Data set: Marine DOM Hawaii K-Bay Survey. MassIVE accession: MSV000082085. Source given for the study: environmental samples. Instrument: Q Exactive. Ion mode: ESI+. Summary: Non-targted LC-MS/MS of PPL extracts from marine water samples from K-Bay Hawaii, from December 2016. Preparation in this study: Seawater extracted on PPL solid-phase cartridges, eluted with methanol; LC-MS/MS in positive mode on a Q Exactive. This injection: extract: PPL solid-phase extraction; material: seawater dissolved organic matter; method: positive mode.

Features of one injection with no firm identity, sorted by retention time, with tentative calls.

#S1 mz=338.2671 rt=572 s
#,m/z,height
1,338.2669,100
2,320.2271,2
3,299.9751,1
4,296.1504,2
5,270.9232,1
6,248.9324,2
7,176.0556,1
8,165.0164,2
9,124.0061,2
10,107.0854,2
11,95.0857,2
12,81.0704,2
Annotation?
Ion formula probably C18H37NNaO3+. Another ion of the same compound would help confirm this.

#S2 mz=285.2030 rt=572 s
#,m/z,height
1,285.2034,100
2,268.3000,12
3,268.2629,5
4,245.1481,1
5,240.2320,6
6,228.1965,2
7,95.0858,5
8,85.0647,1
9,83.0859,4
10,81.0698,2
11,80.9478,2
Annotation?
Ion formula probably C14H30NaO4+. Another ion of the same compound would help confirm this.

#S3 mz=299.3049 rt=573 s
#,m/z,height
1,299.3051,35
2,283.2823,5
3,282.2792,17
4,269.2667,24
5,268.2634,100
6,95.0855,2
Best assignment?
[M+H]+ of C18H38N2O; a weak lead is N-[3-(methylamino)propyl]tetradecanamide, CCCCCCCCCCCCCC(=O)NCCCNC or something close to it. Estimated probability 0.50.
Ranked candidates for C18H38N2O [M+H]+: N-[3-(methylamino)propyl]tetradecanamide, CCCCCCCCCCCCCC(=O)NCCCNC (0.50); other (0.50)
Peak formulas, by exact mass: 268.2634 C17H34NO+ loss of CH5N; 282.2792 C18H36NO+ loss of NH3; 299.3051 C18H39N2O+ (precursor)

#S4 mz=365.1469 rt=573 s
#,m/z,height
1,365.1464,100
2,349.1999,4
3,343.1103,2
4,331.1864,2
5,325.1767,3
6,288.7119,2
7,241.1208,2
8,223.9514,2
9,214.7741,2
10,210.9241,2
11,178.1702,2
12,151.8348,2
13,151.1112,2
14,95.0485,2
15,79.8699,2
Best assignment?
Ion formula C19H22N2NaO4+; adduct and structure open. Another ion of the same compound would help confirm this.

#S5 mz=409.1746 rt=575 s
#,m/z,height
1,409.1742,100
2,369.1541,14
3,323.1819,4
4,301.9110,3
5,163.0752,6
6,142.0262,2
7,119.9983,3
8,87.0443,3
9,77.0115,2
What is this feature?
Ion formula probably C23H25N2O5+. A better scan would help confirm this.

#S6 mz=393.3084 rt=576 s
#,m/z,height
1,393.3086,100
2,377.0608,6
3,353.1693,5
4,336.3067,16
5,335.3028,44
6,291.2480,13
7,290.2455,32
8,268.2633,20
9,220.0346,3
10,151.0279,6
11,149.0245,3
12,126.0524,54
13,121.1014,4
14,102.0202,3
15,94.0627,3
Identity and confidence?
[M+Na]+ of C21H42N2O3; probably Myristamidopropyl betaine, CCCCCCCCCCCCCC(=O)NCCC[N+](C)(C)CC(=O)[O-] or a near isomer. Class: Carboxylic acids and derivatives. Estimated probability 0.71.
Ranked candidates for C21H42N2O3 [M+Na]+: Myristamidopropyl betaine, CCCCCCCCCCCCCC(=O)NCCC[N+](C)(C)CC(=O)[O-] (0.71); other (0.29)
Peak formulas, by exact mass: 94.0627 C4H9NNa+; 121.1014 C9H13+; 126.0524 C4H9NNaO2+; 268.2633 C17H34NO+; 290.2455 C17H33NNaO+; 335.3028 C19H40N2NaO+ loss of C2H2O2; 393.3086 C21H42N2NaO3+ (precursor)

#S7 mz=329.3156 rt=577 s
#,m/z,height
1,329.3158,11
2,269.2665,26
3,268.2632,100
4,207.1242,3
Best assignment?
[M+H]+ of C19H40N2O2; probably N,N-dimethyl-3-(tetradecanoylamino)propan-1-amine oxide, CCCCCCCCCCCCCC(=O)NCCC[N+](C)(C)[O-] or a near isomer. Estimated probability 0.71.
Ranked candidates for C19H40N2O2 [M+H]+: N,N-dimethyl-3-(tetradecanoylamino)propan-1-amine oxide, CCCCCCCCCCCCCC(=O)NCCC[N+](C)(C)[O-] (0.71); other (0.29)
Peak formulas, by exact mass: 268.2632 C17H34NO+ loss of C2H7NO; 329.3158 C19H41N2O2+ (precursor)

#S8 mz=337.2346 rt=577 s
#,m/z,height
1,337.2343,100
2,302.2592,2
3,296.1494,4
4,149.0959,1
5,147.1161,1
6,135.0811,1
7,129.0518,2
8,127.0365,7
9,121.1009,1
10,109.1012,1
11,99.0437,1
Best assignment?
Ion formula probably C18H34NaO4+. Estimated probability 0.72.
Ranked candidates for C18H34O4 [M+Na]+: Dimethyl hexadecanedioate, COC(=O)CCCCCCCCCCCCCCC(=O)OC (0.12); other (0.88)
Peak formulas, by exact mass: 99.0437 C5H7O2+; 109.1012 C8H13+; 121.1009 C9H13+; 127.0365 C4H8NaO3+; 129.0518 C4H10NaO3+; 135.0811 C9H11O+; 147.1161 C11H15+; 149.0959 C10H13O+; 337.2343 C18H34NaO4+ (precursor)

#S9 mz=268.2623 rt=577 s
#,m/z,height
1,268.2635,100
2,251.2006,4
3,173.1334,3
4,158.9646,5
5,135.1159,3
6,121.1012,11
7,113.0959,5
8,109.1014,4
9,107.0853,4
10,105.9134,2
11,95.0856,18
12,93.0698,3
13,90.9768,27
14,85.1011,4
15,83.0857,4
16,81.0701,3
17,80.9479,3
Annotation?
Low-mass fragments fit 109.1014 C8H13+, 95.0856 C7H11+, 85.1011 C6H13+, 83.0857 C6H11+, 81.0701 C6H9+.

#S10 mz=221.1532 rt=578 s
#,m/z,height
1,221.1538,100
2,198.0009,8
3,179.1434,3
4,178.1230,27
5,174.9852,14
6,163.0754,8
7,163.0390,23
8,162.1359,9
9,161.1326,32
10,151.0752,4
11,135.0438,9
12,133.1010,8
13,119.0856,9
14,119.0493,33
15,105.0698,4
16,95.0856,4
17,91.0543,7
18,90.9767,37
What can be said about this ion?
Ion formula C14H21O2+; adduct and structure open. Estimated probability 1.00.
Peak formulas, by exact mass: 91.0543 C7H7+; 95.0856 C7H11+; 105.0698 C8H9+; 119.0493 C8H7O+; 119.0856 C9H11+; 133.1010 C10H13+ loss of C4H8O2; 135.0438 C8H7O2+ loss of C6H14; 151.0752 C9H11O2+ loss of C5H10; 161.1326 C12H17+ loss of C2H4O2; 163.0754 C10H11O2+ loss of C4H10; 179.1434 C12H19O+ loss of C2H2O; 221.1538 C14H21O2+ (precursor)

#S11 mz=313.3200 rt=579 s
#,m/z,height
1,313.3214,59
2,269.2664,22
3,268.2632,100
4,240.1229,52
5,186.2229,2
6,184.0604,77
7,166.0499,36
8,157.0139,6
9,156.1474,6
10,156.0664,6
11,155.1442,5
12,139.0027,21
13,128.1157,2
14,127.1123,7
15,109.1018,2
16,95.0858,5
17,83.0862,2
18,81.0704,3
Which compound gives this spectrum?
Likely formula C19H40N2O ([M+H]+, ion C19H41N2O+). Much of the strong signal is not assigned to this ion.

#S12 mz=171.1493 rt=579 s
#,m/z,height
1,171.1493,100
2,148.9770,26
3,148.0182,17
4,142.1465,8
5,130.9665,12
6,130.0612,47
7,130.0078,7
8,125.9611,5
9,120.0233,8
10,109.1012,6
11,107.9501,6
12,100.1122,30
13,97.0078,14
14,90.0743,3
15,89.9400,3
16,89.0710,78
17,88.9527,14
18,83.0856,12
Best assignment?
Likely formula C9H18N2O ([M+H]+, ion C9H19N2O+).

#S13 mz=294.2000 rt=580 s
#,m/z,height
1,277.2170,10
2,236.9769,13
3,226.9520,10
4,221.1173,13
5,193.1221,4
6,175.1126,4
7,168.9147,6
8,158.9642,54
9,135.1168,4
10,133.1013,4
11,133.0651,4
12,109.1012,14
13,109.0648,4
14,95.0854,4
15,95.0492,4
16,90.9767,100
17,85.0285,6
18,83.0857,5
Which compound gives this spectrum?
Low-mass fragments fit 109.1012 C8H13+, 85.0285 C4H5O2+.

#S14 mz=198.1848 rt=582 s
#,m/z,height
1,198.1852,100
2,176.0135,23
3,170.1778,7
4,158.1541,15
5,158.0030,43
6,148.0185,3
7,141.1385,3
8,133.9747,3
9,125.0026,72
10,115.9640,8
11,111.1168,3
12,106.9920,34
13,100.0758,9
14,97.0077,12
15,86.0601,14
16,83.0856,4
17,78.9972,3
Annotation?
Ion formula C12H24NO+; adduct and structure open. A better scan would help confirm this. Much of the strong signal is not assigned to this ion.

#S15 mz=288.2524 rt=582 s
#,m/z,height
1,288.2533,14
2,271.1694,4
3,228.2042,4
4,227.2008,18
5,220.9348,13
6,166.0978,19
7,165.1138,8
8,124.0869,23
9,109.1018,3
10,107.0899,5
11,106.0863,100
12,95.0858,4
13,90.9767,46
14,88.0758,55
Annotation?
[M+H]+ of C16H33NO3; probably Lauryl diethanolamide, CCCCCCCCCCCC(=O)N(CCO)CCO or a near isomer. Class: Fatty Acyls. Estimated probability 0.72.
Ranked candidates for C16H33NO3 [M+H]+: Lauryl diethanolamide, CCCCCCCCCCCC(=O)N(CCO)CCO (0.72); other (0.28)
Peak formulas, by exact mass: 88.0758 C4H10NO+; 106.0863 C4H12NO2+; 227.2008 C14H27O2+ loss of C2H7NO; 288.2533 C16H34NO3+ (precursor)

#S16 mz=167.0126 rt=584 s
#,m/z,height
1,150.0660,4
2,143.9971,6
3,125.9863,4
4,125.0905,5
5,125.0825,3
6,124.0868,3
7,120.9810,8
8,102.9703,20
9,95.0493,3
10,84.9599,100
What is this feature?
Reads as inorganic or metal-containing ion. Estimated probability 0.80.

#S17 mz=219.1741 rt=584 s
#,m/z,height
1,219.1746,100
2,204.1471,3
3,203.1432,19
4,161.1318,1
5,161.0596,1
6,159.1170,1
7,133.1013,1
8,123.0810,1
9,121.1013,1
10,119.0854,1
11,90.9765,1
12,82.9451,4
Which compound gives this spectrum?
Likely formula C15H22O ([M+H]+, ion C15H23O+). Estimated probability 0.74.
Ranked candidates for C15H22O [M+H]+: 3,5-Di-tert-butylbenzaldehyde, CC(C)(C)c1cc(C=O)cc(C(C)(C)C)c1 (0.10); other (0.90)
Peak formulas, by exact mass: 121.1013 C9H13+ loss of C6H10O; 203.1432 C14H19O+ loss of CH4; 219.1746 C15H23O+ (precursor)

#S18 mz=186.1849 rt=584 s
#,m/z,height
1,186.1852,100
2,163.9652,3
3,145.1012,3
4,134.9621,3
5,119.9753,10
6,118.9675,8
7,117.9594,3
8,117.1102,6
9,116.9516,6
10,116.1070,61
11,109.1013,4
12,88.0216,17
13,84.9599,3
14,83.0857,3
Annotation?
Likely formula C11H23NO ([M+H]+, ion C11H24NO+). Estimated probability 0.73.
Ranked candidates for C11H23NO [M+H]+: N-[(2S)-2-methylbutyl]hexanamide, CCCCCC(=O)NCC(C)CC (0.06); CCC(C)CNC(=O)C(C)C(C)C (in silico) (0.06); 3-methyl-N-(2-methylbutyl)pentanamide, CCC(C)CNC(=O)CC(C)CC (0.04); 4-methyl-N-(2-methylbutyl)pentanamide, CCC(C)CNC(=O)CCC(C)C (0.04); N-pentylhexanamide, CCCCCNC(=O)CCCCC (0.03); other (0.77)
Peak formulas, by exact mass: 83.0857 C6H11+; 109.1013 C8H13+ loss of C3H11NO; 116.1070 C6H14NO+ loss of C5H10; 186.1852 C11H24NO+ (precursor)

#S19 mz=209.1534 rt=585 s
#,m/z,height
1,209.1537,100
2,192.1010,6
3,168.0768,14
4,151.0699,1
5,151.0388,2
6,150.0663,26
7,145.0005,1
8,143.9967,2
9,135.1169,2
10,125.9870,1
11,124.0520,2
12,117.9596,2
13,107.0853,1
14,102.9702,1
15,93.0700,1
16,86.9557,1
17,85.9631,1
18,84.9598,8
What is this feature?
Ion formula C13H21O2+; adduct and structure open. A better scan would help confirm this.

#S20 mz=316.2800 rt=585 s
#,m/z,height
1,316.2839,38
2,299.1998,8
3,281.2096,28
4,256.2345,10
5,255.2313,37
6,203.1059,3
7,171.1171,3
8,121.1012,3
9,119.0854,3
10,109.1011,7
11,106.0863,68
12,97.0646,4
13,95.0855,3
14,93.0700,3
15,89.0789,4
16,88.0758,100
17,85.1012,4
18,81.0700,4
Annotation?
Low-mass fragments fit 109.1011 C8H13+, 106.0863 C4H12NO2+, 88.0758 C4H10NO+.

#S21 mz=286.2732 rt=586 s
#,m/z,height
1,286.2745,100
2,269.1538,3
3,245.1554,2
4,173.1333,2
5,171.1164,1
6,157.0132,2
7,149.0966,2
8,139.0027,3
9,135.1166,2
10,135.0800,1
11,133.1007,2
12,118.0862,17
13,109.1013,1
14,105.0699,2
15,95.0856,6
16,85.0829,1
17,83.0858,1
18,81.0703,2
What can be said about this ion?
Likely formula C17H35NO2 ([M+H]+, ion C17H36NO2+). Estimated probability 0.83.
Peak formulas, by exact mass: 81.0703 C6H9+; 83.0858 C6H11+; 95.0856 C7H11+; 105.0699 C8H9+; 109.1013 C8H13+; 118.0862 C5H12NO2+; 133.1007 C10H13+; 135.1166 C10H15+; 286.2745 C17H36NO2+ (precursor)

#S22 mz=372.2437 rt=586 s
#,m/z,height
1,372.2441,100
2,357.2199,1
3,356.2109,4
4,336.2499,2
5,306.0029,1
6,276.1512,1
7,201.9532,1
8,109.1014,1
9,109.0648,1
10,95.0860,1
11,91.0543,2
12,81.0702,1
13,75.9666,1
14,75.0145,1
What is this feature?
Ion formula probably C25H30N3+. Estimated probability 0.79.
Peak formulas, by exact mass: 81.0702 C6H9+; 91.0543 C7H7+; 95.0860 C7H11+; 109.1014 C8H13+; 276.1512 C18H18N3+ loss of C7H12; 356.2109 C24H26N3+ loss of CH4; 357.2199 C24H27N3+•; 372.2441 C25H30N3+ (precursor)

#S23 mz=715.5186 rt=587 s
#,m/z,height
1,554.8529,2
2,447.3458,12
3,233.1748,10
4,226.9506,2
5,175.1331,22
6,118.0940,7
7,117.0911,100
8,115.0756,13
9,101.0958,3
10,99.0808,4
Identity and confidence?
[M+H]+ of C36H74O13; best candidate, uncertain: PPG (12), CC(O)COC(C)COC(C)COC(C)COC(C)COC(C)COC(C)COC(C)COC(C)COC(C)COC(C)COC(C)CO. Estimated probability 0.69.
Ranked candidates for C36H74O13 [M+H]+: PPG (12), CC(O)COC(C)COC(C)COC(C)COC(C)COC(C)COC(C)COC(C)COC(C)COC(C)COC(C)COC(C)CO (0.69); other (0.31)
Peak formulas, by exact mass: 115.0756 C6H11O2+; 117.0911 C6H13O2+; 175.1331 C9H19O3+; 233.1748 C12H25O4+

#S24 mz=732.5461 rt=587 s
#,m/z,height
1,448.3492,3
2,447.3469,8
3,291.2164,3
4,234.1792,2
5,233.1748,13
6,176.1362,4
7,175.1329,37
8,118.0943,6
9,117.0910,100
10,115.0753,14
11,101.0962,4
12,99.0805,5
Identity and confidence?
[M+NH4]+ of C36H74O13; best candidate, uncertain: PPG (12), CC(O)COC(C)COC(C)COC(C)COC(C)COC(C)COC(C)COC(C)COC(C)COC(C)COC(C)COC(C)CO. Class: Organooxygen compounds. Estimated probability 0.68.
Ranked candidates for C36H74O13 [M+NH4]+: PPG (12), CC(O)COC(C)COC(C)COC(C)COC(C)COC(C)COC(C)COC(C)COC(C)COC(C)COC(C)COC(C)CO (0.68); OCCCOCCCOCCCOCCCOCCCOCCCOCCCOCCCOCCCOCCCOCCCOCCCO (0.05); other (0.27)
Peak formulas, by exact mass: 99.0805 C6H11O+; 101.0962 C6H13O+; 115.0753 C6H11O2+; 117.0910 C6H13O2+; 175.1329 C9H19O3+; 233.1748 C12H25O4+

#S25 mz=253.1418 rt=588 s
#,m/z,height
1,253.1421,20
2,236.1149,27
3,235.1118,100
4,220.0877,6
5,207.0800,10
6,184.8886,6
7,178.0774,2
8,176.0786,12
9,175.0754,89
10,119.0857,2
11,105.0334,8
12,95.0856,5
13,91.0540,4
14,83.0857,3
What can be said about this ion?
Ion formula C12H22NaO4+; adduct and structure open. A better scan would help confirm this. Much of the strong signal is not assigned to this ion.
